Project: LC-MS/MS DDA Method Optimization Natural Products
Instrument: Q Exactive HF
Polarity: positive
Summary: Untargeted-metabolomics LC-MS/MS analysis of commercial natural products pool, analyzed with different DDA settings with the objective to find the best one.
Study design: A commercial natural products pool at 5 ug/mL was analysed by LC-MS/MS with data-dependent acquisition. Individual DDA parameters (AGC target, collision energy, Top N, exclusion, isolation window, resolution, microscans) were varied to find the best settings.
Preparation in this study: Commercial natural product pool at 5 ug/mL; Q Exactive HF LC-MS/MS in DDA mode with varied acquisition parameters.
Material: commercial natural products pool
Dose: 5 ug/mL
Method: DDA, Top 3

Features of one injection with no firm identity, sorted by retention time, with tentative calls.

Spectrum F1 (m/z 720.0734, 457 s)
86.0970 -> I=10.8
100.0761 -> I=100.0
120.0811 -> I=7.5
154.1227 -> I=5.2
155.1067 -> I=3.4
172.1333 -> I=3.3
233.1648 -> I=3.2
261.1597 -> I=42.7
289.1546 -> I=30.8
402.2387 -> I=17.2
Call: By mass alone: 154.1227 C9H16NO+, 120.0811 C8H10N+, 100.0761 C5H10NO+, 86.0970 C5H12N+.

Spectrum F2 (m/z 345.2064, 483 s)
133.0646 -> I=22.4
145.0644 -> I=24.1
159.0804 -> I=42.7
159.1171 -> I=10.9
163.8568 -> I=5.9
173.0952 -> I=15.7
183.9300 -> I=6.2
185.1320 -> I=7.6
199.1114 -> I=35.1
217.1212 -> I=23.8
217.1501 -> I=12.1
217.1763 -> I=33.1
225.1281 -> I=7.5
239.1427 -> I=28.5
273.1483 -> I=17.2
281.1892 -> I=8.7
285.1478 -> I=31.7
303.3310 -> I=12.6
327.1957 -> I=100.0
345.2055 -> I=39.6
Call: Losses from the precursor: H2O to 327.1957. Fragment formulas: 327.1957 C21H27O3+, 239.1427 C17H19O+, 199.1114 C14H15O+, 159.0804 C11H11O+, 145.0644 C10H9O+, 133.0646 C9H9O+. C21H29O4+; most likely C21H28O4 as [M+H]+. No structure assigned. (p = 0.73).
Possible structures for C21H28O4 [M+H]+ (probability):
  Methyl 15-hydroxy-7-oxodehydroabietate, COC(=O)C1(C)CCCC2(C)c3ccc(C(C)(C)O)cc3C(=O)CC12, p=8%
  CC(C)c1cc2c(cc1C(=O)O)C1(C)CCCC(C)(C(=O)O)C1CC2, p=7%
  CC12CCC3c4ccc(O)cc4CCC3C1C(CCC(=O)O)CC2O, p=4%
  CCC(C)(O)c1ccc2c(c1)C(=O)CC1C(C)(C(=O)O)CCCC21C (in silico), p=3%
  not listed, p=78%

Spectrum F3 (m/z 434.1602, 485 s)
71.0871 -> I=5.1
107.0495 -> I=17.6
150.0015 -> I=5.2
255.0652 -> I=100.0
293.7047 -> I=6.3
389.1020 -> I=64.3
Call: Losses from the precursor: C2H7N to 389.1020. Tentative formulas, best first: C25H24NO6+, score 0.78. The first would be C25H23NO6 as [M+H]+. If C25H24NO6+: main product ions: 389.1020 C23H17O6+, 255.0652 C15H11O4+.
